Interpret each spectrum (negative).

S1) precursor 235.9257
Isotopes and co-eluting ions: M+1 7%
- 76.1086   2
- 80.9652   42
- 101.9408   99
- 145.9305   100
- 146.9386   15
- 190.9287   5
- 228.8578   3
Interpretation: Reads as inorganic or metal-containing ion. A better scan would help confirm this. Estimated probability 0.78. Observed at 193 s. Collision energy 30.

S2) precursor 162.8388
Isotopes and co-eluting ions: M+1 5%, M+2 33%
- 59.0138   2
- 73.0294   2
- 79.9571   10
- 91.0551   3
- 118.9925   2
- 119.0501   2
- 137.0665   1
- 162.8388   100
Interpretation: No confident match or formula. Observed at 193 s. Collision energy 30.

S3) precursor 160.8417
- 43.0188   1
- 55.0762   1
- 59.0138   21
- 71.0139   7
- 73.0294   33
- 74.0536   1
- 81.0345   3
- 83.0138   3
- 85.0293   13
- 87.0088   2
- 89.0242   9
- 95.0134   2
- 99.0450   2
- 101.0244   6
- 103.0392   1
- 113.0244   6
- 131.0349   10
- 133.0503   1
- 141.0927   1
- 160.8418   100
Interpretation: Unassigned. The spectrum may be mixed. Observed at 193 s. Collision energy 30.

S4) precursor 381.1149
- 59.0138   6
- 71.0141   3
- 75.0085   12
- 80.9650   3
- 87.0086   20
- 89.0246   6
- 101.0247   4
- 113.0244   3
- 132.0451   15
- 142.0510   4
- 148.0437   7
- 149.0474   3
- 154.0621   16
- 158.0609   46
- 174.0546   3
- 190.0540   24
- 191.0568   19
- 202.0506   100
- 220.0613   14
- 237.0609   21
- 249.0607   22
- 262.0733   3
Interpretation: Ion formula C14H25N2O6S2-; adduct and structure open. A better scan would help confirm this. Estimated probability 0.98. Observed at 194 s. Collision energy 30.
Peaks: m/z 59.0138 C2H3O2-; m/z 75.0085 C2H3O3-; m/z 87.0086 C3H3O3-; m/z 89.0246 C3H5O3-; m/z 132.0451 C8H6NO-; m/z 142.0510 C6H8NO3-; m/z 148.0437 C5H10NO2S-; m/z 158.0609 C10H8NO-; m/z 190.0540 C7H12NO3S-; m/z 191.0568 C8H15OS2-; m/z 202.0506 C11H8NO3-; m/z 220.0613 C11H10NO4-

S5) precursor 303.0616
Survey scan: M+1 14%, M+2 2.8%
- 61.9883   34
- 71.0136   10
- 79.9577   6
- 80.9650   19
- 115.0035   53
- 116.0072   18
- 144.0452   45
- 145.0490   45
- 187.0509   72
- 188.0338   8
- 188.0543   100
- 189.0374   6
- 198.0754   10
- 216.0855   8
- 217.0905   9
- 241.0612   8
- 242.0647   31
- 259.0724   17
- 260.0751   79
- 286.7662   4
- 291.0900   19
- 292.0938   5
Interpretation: Ion formula C14H11N2O6-; adduct and structure open. A better scan would help confirm this. Much of the strong signal is not assigned to this ion. Observed at 194 s. Collision energy 30.

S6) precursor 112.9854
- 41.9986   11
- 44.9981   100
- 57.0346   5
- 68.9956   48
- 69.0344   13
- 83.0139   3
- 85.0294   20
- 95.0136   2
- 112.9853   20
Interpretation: C2F3O2-; most likely C2HF3O2 as [M-H]-. No structure assigned. Much of the strong signal is not assigned to this ion. Observed at 195 s. Collision energy 30.

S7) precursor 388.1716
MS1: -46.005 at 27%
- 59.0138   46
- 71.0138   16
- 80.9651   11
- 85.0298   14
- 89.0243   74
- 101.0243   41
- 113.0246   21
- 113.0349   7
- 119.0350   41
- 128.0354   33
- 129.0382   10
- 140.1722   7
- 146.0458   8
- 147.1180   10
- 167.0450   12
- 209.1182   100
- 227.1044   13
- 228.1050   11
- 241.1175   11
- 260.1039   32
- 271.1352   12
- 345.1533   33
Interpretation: Ion formula C16H26N3O8-; adduct and structure open. A better scan would help confirm this. Estimated probability 0.97. Observed at 195 s. Collision energy 30.
Peaks: m/z 59.0138 C2H3O2-; m/z 71.0138 C3H3O2-; m/z 85.0298 C4H5O2-; m/z 89.0243 C3H5O3-; m/z 101.0243 C4H5O3-; m/z 113.0246 C5H5O3-; m/z 113.0349 C4H5N2O2-; m/z 119.0350 C4H7O4-; m/z 128.0354 C5H6NO3-; m/z 146.0458 C5H8NO4-; m/z 147.1180 C11H15-; m/z 167.0450 C7H7N2O3-; m/z 209.1182 C12H17O3-; m/z 260.1039 C13H14N3O3-; m/z 345.1533 C14H23N3O7-•

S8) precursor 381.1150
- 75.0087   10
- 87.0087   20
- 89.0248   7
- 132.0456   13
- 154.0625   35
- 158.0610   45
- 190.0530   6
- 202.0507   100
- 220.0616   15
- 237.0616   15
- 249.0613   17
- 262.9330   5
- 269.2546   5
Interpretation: Ion formula C14H25N2O6S2-; adduct and structure open. A better scan would help confirm this. Estimated probability 0.97. Observed at 195 s. Collision energy 30.
Structure candidates for C7H13NO3S [2M-H]-, most likely first: N-acetyl-dl-methionine, CSCCC(NC(C)=O)C(=O)O, p=0.30; something else, p=0.70
Peaks: m/z 75.0087 C2H3O3-; m/z 87.0087 C3H3O3-; m/z 89.0248 C3H5O3-; m/z 132.0456 C8H6NO-; m/z 154.0625 C8H10O3-•; m/z 158.0610 C10H8NO-; m/z 202.0507 C11H8NO3-; m/z 220.0616 C11H10NO4-; m/z 237.0616 C9H17O3S2-; m/z 249.0613 C10H17O3S2-

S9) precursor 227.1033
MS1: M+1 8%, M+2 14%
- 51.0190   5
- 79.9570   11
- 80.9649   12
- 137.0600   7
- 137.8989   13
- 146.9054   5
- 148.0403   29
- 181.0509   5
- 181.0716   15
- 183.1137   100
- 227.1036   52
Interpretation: C10H15N2O4-; most likely C10H16N2O4 as [M-H]-. No structure assigned. Estimated probability 0.85. Observed at 196 s. Collision energy 30.
Peaks: m/z 137.0600 C8H9O2- (loss of C2H6N2O2); m/z 148.0403 C8H6NO2- (loss of C2H9NO2); m/z 181.0509 C9H9O4- (loss of CH6N2); m/z 183.1137 C9H15N2O2- (loss of CO2); m/z 227.1036 C10H15N2O4- (precursor)

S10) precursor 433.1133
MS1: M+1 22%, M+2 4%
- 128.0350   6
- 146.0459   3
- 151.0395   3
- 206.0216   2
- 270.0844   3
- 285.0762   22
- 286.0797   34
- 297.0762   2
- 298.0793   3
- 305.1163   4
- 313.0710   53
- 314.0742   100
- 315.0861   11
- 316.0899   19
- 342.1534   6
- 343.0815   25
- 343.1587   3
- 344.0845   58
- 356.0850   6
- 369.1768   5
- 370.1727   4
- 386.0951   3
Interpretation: C21H21O10-; most likely C21H22O10 as [M-H]-. No structure assigned. Much of the strong signal is not assigned to this ion. Observed at 196 s. Collision energy 30.

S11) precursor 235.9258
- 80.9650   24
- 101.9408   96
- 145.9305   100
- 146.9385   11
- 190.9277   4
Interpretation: Reads as inorganic or metal-containing ion. Estimated probability 0.80. Observed at 197 s. Collision energy 30.

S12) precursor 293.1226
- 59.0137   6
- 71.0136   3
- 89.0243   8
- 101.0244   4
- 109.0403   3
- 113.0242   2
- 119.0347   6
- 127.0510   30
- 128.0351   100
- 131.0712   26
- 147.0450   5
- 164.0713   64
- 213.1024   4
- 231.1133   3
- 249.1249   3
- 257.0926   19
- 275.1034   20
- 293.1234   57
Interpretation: Ion formula C12H21O8-; adduct and structure open. A better scan would help confirm this. Much of the strong signal is not assigned to this ion. The spectrum may be mixed. Observed at 198 s. Collision energy 30.

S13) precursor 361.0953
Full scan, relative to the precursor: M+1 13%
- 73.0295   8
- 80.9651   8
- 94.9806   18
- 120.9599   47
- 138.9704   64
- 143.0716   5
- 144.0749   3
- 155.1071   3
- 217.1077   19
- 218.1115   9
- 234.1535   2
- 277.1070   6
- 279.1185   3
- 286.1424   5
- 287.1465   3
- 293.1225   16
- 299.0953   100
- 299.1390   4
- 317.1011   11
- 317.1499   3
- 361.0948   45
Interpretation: Ranked ion formulas (unconfirmed): C15H21O8S- (score 0.23, explains 63%). Low-mass fragments fit 73.0295 C3H5O2-. Observed at 199 s. Collision energy 30.

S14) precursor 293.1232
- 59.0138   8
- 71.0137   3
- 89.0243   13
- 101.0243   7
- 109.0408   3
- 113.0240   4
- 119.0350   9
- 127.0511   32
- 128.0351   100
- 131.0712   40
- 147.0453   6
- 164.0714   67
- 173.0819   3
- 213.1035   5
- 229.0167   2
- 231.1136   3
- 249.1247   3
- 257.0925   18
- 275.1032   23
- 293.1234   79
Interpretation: Ion formula C12H21O8-; adduct and structure open. A better scan would help confirm this. Much of the strong signal is not assigned to this ion. The spectrum may be mixed. Observed at 199 s. Collision energy 30.

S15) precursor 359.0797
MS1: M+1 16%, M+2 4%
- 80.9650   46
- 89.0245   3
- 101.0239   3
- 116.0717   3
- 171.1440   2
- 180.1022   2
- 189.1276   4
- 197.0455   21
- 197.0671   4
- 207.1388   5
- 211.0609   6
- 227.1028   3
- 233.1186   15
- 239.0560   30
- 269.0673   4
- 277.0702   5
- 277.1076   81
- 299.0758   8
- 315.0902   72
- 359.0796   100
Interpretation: C15H19O8S-; most likely C15H20O8S as [M-H]-. No structure assigned. Estimated probability 0.86. Observed at 199 s. Collision energy 30.
Peaks: m/z 80.9650 HO3S-; m/z 101.0239 C4H5O3-; m/z 189.1276 C13H17O-; m/z 197.0455 C9H9O5-; m/z 197.0671 C6H13O7-; m/z 207.1388 C13H19O2-; m/z 211.0609 C10H11O5-; m/z 233.1186 C14H17O3-; m/z 239.0560 C11H11O6-; m/z 277.1076 C15H17O5- (loss of H2O3S); m/z 299.0758 C13H15O8- (loss of C2H4S); m/z 315.0902 C14H19O6S- (loss of CO2); m/z 359.0796 C15H19O8S- (precursor)

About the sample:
Sample origin: Mus musculus
Mass spectrometer: Thermo Orbitrap Exploris 120
Time: 8 weeks
Treatment: sodium fluoride (gavage)
Material: ileal contents
Extract: 80% methanol-water
Strain: C57BL/6J
Dose: 24 mg/kg
Dataset: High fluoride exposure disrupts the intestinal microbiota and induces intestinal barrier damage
